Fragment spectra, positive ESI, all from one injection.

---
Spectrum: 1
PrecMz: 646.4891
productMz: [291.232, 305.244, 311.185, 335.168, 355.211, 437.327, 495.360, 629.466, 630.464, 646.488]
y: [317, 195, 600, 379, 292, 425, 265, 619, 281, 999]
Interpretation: Unassigned. Elutes at 29.9 min.

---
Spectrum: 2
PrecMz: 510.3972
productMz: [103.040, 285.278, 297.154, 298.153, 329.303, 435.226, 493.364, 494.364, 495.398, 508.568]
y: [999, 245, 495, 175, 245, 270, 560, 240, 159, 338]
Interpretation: Mass differences fit NH3 to 493.364. Elutes at 30.0 min.

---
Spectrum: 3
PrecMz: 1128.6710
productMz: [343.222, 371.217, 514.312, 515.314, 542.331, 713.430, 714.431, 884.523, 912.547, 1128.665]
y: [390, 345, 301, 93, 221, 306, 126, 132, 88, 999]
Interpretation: Likely formula C54H90N6O18 ([M+NH4]+, ion C54H94N7O18+). Elutes at 30.1 min.
Chance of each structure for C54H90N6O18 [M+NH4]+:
- valinomycin, CC1OC(=O)C(C(C)C)N=C(O)C(C(C)C)OC(=O)C(C(C)C)N=C(O)C(C)OC(=O)C(C(C)C)N=C(O)C(C(C)C)OC(=O)C(C(C)C)N=C(O)C(C)OC(=O)C(C(C)C)N=C(O)C(C(C)C)OC(=O)C(C(C)C)N=C1O: 0.25
- CC1OC(=O)C(C(C)C)NC(=O)C(C(C)C)NC(=O)C(C(C)C)OC(=O)C(C)OC(=O)C(C(C)C)NC(=O)C(C(C)C)OC(=O)C(C(C)C)NC(=O)C(C)OC(=O)C(C(C)C)NC(=O)C(C(C)C)OC(=O)C(C(C)C)NC1=O: 0.10
- not listed: 0.65

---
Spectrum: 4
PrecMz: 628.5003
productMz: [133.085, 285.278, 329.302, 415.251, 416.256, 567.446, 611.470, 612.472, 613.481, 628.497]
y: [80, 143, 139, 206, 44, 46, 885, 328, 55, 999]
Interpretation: Best ion formula, uncertain: C32H70NO10+. Class: Organooxygen compounds. Elutes at 30.2 min.
Annotated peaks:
- 133.085 C6H13O3+
- 285.278 C18H37O2+
- 329.302 C20H41O3+
- 415.251 C18H39O10+
- 567.446 C30H63O9+ (loss of C2H7NO)
- 611.470 C32H67O10+ (loss of NH3)
- 628.497 C32H70NO10+ precursor

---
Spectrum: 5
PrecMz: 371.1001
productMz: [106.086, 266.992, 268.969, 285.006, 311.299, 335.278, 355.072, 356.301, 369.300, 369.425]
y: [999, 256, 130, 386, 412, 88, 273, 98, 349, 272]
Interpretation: Small ions: 106.086 C4H12NO2+. Elutes at 30.3 min.

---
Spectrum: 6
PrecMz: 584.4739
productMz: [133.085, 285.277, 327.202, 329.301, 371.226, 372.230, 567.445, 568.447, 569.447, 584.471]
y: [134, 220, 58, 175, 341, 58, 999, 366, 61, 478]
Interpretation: Tentatively CCCCCCCCCCCCCCOCCOCCOCCOCCOCCOCCOCCOCCO or a related isomer (C30H62O9, [M+NH4]+). Class: Organooxygen compounds. Elutes at 30.3 min.
Chance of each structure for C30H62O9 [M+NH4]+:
- CCCCCCCCCCCCCCOCCOCCOCCOCCOCCOCCOCCOCCO: 0.56
- not listed: 0.44
Annotated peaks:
- 133.085 C6H13O3+
- 285.277 C18H37O2+
- 327.202 C14H31O8+
- 371.226 C16H35O9+
- 567.445 C30H63O9+ (loss of NH3)
- 584.471 C30H66NO9+ precursor

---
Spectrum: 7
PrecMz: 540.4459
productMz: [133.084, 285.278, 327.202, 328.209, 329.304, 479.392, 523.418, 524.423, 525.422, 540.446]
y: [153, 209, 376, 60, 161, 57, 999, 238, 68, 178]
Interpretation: Tentatively CCCCCCCCCCCCCCOCCOCCOCCOCCOCCOCCOCCO or a related isomer (C28H58O8, [M+NH4]+). Class: Organooxygen compounds. Elutes at 30.4 min.
Chance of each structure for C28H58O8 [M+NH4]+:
- CCCCCCCCCCCCCCOCCOCCOCCOCCOCCOCCOCCO: 0.66
- not listed: 0.34
Annotated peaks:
- 285.278 C18H37O2+
- 327.202 C14H31O8+
- 479.392 C26H55O7+ (loss of C2H7NO)
- 523.418 C28H59O8+ (loss of NH3)
- 540.446 C28H62NO8+ precursor

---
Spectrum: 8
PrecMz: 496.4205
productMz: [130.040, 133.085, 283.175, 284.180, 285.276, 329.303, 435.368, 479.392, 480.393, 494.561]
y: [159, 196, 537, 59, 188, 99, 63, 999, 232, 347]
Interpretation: Likely formula C26H54O7 ([M+NH4]+, ion C26H58NO7+). Class: Organooxygen compounds. Elutes at 30.5 min.
Chance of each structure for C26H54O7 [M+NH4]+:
- 3,6,9,12,15,18-Hexaoxadotriacontan-1-ol, CCCCCCCCCCCCCCOCCOCCOCCOCCOCCOCCO: 0.48
- not listed: 0.52
Annotated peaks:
- 283.175 C12H27O7+
- 435.368 C24H51O6+ (loss of C2H7NO)
- 479.392 C26H55O7+ (loss of NH3)

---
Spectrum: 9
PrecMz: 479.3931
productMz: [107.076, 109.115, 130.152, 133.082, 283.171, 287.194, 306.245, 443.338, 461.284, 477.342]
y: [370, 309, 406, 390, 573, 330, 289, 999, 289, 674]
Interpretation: Best ion formula, uncertain: C26H55O7+. This ion alone may not settle the call. Some main peaks are unassigned, so the spectrum may be mixed. Elutes at 30.5 min.

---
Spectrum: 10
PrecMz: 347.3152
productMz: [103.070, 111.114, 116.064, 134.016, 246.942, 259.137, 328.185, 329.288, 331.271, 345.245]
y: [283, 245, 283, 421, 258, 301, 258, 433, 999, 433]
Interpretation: Best ion formula, uncertain: C20H43O4+. This scan alone may not settle the call. Some main peaks are unassigned, so the spectrum may be mixed. Elutes at 30.6 min.

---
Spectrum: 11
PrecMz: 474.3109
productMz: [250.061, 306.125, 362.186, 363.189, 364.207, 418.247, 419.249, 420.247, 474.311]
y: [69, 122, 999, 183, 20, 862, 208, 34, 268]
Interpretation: Best ion formula, uncertain: C28H45NO3P+. Elutes at 30.8 min.
Chance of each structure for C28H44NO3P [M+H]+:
- CC(C)(C)c1ccc(OP(N)(=O)Oc2ccc(C(C)(C)C)cc2C(C)(C)C)c(C(C)(C)C)c1 (in silico): 0.13
- not listed: 0.87
Annotated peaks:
- 306.125 C16H21NO3P+
- 362.186 C20H29NO3P+
- 418.247 C24H37NO3P+ (loss of C4H8)
- 474.311 C28H45NO3P+ precursor

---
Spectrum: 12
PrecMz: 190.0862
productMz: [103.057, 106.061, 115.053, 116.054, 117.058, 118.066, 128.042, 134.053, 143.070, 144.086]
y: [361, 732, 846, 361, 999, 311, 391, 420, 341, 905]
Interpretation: Likely formula C11H11NO2 ([M+H]+, ion C11H12NO2+). Some main peaks are unassigned, so the spectrum may be mixed. Elutes at 30.9 min.

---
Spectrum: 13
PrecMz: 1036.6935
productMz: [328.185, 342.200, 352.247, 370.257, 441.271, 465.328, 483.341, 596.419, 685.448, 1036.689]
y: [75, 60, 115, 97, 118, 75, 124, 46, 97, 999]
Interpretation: Tentatively Pumilacidin B, CC(C)CCCCCCCCCC1CC(=O)NC(CCC(=O)O)C(=O)NC(CC(C)C)C(=O)NC(CC(C)C)C(=O)NC(CC(C)C)C(=O)NC(CC(=O)O)C(=O)NC(CC(C)C)C(=O)NC(C(C)C)C(=O)O1 or a related isomer (C53H93N7O13, [M+H]+). Elutes at 30.9 min.

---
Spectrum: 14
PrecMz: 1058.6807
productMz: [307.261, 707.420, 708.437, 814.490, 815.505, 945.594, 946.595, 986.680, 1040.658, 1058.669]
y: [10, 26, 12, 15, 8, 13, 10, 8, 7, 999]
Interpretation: Likely formula C53H93N7O13 ([M+Na]+, ion C53H93N7NaO13+). Class: Peptidomimetics. Elutes at 31.0 min.
Annotated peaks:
- 1040.658 C53H91N7NaO12+ (loss of H2O)
- 1058.669 C53H93N7NaO13+ precursor

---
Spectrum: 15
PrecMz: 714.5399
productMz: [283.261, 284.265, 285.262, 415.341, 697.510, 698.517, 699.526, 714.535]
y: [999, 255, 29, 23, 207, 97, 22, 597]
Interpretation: Likely CCCCCCCCCCCCCCCC(=O)OCCOCCOCCOCCOCCOCCOCCOCCOCCOCCO or a close isomer (C36H72O12, [M+NH4]+). Class: Fatty Acyls. Elutes at 31.0 min.
Chance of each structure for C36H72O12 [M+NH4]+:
- CCCCCCCCCCCCCCCC(=O)OCCOCCOCCOCCOCCOCCOCCOCCOCCOCCO: 0.71
- not listed: 0.29
Annotated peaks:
- 283.261 C18H35O2+
- 697.510 C36H73O12+ (loss of NH3)
- 714.535 C36H76NO12+ precursor

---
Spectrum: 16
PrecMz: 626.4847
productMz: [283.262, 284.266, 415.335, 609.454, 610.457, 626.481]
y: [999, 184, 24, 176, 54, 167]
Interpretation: Likely CCCCCCCCCCCCCCCC(=O)OCCOCCOCCOCCOCCOCCOCCOCCO or a close isomer (C32H64O10, [M+NH4]+). Elutes at 31.2 min.
Chance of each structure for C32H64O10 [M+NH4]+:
- CCCCCCCCCCCCCCCC(=O)OCCOCCOCCOCCOCCOCCOCCOCCO: 0.73
- not listed: 0.27
Annotated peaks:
- 283.262 C18H35O2+
- 609.454 C32H65O10+ (loss of NH3)
- 626.481 C32H68NO10+ precursor

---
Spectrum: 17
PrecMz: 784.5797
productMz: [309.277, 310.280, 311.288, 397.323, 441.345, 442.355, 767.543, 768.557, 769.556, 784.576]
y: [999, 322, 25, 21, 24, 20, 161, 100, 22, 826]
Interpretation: Likely formula C40H78O13 ([M+NH4]+, ion C40H82NO13+). Elutes at 31.2 min.
Chance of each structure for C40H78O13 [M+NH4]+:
- CCCCCCCCC=CCCCCCCCC(=O)OCCOCCOCCOCCOCCOCCOCCOCCOCCOCCOCCO (in silico): 0.20
- not listed: 0.80
Annotated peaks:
- 309.277 C20H37O2+
- 767.543 C40H79O13+ (loss of NH3)
- 784.576 C40H82NO13+ precursor

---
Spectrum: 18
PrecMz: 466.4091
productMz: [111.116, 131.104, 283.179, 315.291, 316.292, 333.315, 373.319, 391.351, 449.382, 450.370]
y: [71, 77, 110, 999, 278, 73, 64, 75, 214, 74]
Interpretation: Mass differences fit NH3 to 449.382. Small ions: 111.116 C8H15+. Elutes at 31.3 min.

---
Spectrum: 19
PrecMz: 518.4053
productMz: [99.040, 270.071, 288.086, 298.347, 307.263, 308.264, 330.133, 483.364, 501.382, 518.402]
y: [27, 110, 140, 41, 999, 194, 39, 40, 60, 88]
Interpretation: Likely formula C28H52O7 ([M+NH4]+, ion C28H56NO7+). Some main peaks are unassigned, so the spectrum may be mixed. Elutes at 31.3 min.

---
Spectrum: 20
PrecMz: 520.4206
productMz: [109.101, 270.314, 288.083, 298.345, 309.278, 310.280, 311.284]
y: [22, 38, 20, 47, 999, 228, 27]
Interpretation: Likely formula C28H54O7 ([M+NH4]+, ion C28H58NO7+). Some main peaks are unassigned, so the spectrum may be mixed. Elutes at 31.6 min.

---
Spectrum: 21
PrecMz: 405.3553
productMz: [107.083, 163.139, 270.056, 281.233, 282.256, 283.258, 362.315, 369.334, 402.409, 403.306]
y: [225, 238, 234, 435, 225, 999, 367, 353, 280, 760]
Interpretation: Mass differences fit 2 H2O to 369.334. Elutes at 31.6 min.

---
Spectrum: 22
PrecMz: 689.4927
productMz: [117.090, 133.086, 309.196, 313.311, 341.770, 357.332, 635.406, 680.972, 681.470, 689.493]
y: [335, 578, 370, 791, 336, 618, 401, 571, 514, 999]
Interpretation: Best ion formula, uncertain: C36H74KO9+. Elutes at 31.6 min.

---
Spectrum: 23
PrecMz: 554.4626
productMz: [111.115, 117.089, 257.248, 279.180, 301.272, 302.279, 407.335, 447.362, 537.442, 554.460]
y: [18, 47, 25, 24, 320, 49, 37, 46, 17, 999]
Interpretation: Likely formula C29H60O8 ([M+NH4]+, ion C29H64NO8+). Elutes at 31.7 min.
Annotated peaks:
- 111.115 C8H15+
- 117.089 C6H13O2+
- 257.248 C16H33O2+
- 279.180 C13H27O6+
- 301.272 C18H37O3+
- 407.335 C22H47O6+
- 554.460 C29H64NO8+ precursor

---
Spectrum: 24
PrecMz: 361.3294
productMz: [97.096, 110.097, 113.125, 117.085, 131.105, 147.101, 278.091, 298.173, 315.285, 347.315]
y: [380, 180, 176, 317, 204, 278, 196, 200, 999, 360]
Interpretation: Mass differences fit C2H6O to 315.285. Small ions: 110.097 C7H12N+. Elutes at 31.8 min.

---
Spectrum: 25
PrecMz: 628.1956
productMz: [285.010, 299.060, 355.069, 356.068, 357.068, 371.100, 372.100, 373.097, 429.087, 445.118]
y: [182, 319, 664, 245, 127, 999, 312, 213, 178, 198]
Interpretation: Reads as siloxane background ion. Elutes at 31.9 min.

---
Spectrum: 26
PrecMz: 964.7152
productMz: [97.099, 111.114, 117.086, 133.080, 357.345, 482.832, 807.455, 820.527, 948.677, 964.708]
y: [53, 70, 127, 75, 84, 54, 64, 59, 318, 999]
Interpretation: Small ions: 97.099 C7H13+. Elutes at 32.4 min.

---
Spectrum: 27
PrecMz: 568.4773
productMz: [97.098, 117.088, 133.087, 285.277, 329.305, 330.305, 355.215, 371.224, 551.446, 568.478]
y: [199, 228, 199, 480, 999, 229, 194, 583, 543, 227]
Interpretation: Mass differences fit NH3 to 551.446. Elutes at 32.4 min.

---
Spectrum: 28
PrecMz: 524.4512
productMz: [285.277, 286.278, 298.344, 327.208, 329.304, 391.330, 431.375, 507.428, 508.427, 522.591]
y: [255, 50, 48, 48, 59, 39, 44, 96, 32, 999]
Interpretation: Best ion formula, uncertain: C28H62NO7+. Some main peaks are unassigned, so the spectrum may be mixed. Elutes at 32.4 min.

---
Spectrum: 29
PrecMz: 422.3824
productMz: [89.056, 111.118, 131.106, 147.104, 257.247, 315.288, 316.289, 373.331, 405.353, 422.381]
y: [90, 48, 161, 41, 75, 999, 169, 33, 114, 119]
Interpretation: Likely formula C23H48O5 ([M+NH4]+, ion C23H52NO5+). Some main peaks are unassigned, so the spectrum may be mixed. Elutes at 32.5 min.

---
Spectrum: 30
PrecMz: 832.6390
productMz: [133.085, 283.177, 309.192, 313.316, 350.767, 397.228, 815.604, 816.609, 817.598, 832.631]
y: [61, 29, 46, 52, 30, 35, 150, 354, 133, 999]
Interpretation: Best ion formula, uncertain: C42H90NO14+. This scan alone may not settle the call. Elutes at 32.6 min.
Annotated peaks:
- 133.085 C6H13O3+
- 815.604 C42H87O14+ (loss of NH3)
- 816.609 C41H86NO14+ (loss of CH4)
- 832.631 C42H90NO14+ precursor

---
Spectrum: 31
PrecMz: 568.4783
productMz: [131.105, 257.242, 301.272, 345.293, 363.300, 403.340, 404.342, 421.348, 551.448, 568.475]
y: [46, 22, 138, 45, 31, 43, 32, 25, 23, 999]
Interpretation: Best ion formula, uncertain: C30H66NO8+. Class: Organooxygen compounds. Elutes at 32.7 min.
Annotated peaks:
- 131.105 C7H15O2+
- 301.272 C18H37O3+
- 421.348 C23H49O6+
- 551.448 C30H63O8+ (loss of NH3)
- 568.475 C30H66NO8+ precursor

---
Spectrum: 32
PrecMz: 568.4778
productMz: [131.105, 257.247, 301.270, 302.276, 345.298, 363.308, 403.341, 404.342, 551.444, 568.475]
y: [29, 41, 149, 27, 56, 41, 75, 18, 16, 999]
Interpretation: Likely formula C30H62O8 ([M+NH4]+, ion C30H66NO8+). Class: Organooxygen compounds. Elutes at 32.7 min.
Annotated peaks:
- 131.105 C7H15O2+
- 257.247 C16H33O2+
- 301.270 C18H37O3+
- 363.308 C20H43O5+
- 551.444 C30H63O8+ (loss of NH3)
- 568.475 C30H66NO8+ precursor

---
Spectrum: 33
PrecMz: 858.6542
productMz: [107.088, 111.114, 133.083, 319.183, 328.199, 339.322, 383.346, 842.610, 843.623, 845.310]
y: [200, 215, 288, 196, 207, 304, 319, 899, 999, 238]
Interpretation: Small ions: 111.114 C8H15+. Elutes at 32.8 min.

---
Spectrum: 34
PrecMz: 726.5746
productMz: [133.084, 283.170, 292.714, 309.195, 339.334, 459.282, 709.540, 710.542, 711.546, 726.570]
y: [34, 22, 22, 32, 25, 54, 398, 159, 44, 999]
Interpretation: Best ion formula, uncertain: C38H80NO11+. Elutes at 33.0 min.
Annotated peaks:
- 283.170 C19H23O2+
- 459.282 C20H43O11+
- 709.540 C38H77O11+ (loss of NH3)
- 726.570 C38H80NO11+ precursor

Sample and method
Organism: Bacteria (unidentified marine isolate)
Acquired on: micrOTOF-Q II
Study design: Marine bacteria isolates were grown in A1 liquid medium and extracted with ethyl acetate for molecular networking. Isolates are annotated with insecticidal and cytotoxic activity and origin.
Run details: material: bacterial culture extract; method: C18 reverse phase, ESI positive, micrOTOF-Q II; insecticidal activity class: C; medium: A1 liquid medium; extract: ethyl acetate
Title: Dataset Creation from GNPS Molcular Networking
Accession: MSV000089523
